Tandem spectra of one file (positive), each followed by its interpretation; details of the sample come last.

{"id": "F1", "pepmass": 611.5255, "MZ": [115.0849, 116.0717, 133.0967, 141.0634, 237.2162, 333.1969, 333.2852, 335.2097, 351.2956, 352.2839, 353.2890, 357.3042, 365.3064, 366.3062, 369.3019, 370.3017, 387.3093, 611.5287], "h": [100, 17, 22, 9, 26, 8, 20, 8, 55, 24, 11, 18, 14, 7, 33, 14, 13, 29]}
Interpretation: Low-mass fragments fit 133.0967 C5H13N2O2+. Retention 8.8 min.

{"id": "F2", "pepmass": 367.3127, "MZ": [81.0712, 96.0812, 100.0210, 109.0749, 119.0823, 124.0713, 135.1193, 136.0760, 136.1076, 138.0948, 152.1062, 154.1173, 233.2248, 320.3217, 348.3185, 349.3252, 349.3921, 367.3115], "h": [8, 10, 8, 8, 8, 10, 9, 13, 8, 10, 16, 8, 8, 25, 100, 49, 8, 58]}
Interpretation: Low-mass fragments fit 136.0760 C8H10NO+, 96.0812 C6H10N+. Retention 8.8 min.

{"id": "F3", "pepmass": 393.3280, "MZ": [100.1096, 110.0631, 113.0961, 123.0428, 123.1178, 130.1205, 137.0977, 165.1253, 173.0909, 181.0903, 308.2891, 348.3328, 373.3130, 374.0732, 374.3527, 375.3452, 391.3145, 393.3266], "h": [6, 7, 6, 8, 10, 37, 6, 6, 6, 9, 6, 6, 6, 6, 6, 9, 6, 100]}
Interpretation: Low-mass fragments fit 173.0909 C7H13N2O3+, 113.0961 C7H13O+. Retention 8.9 min.

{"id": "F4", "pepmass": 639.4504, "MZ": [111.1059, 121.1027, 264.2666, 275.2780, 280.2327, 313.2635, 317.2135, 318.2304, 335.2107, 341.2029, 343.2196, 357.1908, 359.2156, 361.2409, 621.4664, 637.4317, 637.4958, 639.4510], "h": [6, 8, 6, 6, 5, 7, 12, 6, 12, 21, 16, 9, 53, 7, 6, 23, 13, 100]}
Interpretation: Unassigned. Retention 8.9 min.

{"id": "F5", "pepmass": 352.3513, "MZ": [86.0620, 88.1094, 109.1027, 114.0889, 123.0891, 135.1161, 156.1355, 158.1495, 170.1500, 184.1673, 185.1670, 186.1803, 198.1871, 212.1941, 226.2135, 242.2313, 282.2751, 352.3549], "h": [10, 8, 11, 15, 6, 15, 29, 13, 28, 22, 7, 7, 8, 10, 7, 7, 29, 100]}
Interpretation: Low-mass fragments fit 135.1161 C10H15+. Retention 9.0 min.

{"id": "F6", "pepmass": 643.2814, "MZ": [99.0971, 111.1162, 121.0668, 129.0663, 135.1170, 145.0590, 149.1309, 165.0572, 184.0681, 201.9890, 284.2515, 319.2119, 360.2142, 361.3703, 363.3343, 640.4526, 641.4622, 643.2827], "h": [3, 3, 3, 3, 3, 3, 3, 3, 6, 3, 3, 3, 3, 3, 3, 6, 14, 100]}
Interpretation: Low-mass fragments fit 135.1170 C10H15+, 111.1162 C8H15+. Retention 9.1 min.

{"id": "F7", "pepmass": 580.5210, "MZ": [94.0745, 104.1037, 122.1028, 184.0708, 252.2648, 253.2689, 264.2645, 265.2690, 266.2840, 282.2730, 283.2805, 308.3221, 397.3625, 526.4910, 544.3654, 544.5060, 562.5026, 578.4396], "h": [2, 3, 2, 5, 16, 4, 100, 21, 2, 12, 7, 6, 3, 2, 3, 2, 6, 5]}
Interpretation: Unknown. Retention 9.2 min.

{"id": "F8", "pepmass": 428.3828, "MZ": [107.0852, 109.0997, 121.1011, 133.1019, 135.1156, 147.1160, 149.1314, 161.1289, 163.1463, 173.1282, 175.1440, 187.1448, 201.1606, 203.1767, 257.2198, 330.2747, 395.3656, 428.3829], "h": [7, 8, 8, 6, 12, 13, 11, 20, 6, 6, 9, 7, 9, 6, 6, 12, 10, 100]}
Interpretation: Low-mass fragments fit 149.1314 C11H17+, 147.1160 C11H15+, 121.1011 C9H13+, 107.0852 C8H11+. Ranked ion formulas (unconfirmed): C24H50N3O3+, score 0.08. Retention 10.1 min.

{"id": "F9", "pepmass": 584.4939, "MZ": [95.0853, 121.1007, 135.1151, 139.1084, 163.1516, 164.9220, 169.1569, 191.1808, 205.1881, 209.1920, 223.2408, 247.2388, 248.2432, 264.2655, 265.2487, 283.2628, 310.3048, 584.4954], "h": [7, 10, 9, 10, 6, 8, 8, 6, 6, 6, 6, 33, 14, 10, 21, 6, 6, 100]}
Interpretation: Low-mass fragments fit 121.1007 C9H13+, 95.0853 C7H11+. Retention 10.1 min.

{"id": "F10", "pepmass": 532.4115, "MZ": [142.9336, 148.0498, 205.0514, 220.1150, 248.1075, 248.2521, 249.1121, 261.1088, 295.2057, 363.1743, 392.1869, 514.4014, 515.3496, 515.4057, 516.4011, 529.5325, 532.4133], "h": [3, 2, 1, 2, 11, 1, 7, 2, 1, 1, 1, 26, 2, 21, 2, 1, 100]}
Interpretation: Neutral losses: H2O to 514.4014. Ranked ion formulas (unconfirmed): C31H54N3O4+, score 0.20. Retention 10.4 min.

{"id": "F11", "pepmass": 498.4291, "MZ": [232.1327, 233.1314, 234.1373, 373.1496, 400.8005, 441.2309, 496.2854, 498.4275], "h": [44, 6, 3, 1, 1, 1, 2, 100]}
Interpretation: Ranked ion formulas (unconfirmed): C33H56NO2+, score 0.72. If right, neutral C33H55NO2, [M+H]+. Under C33H56NO2+: peaks explained: 233.1314 C18H17+, 232.1327 C14H18NO2+. Retention 11.9 min.

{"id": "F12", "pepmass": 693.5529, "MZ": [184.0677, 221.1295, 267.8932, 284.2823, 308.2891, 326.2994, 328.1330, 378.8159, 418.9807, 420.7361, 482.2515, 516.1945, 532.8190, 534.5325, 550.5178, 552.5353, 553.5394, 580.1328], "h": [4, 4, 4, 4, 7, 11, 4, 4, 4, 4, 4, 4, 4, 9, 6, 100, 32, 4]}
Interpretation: Tentatively the lipid PE-Cer 35:0;O3 (C37H77N2O7P, [M+H]+). Retention 12.2 min.
Fragment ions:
550.5178 C35H68NO3+
552.5353 C35H70NO3+

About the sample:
Organism or sample type: Mus musculus
Acquired on: impact
Study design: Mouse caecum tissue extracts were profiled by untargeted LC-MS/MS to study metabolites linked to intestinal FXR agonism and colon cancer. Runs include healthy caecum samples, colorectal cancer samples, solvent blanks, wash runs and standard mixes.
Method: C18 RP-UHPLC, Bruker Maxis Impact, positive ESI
Material: caecum tissue
Extract: methanol-water (1:1)
Health: healthy
Project: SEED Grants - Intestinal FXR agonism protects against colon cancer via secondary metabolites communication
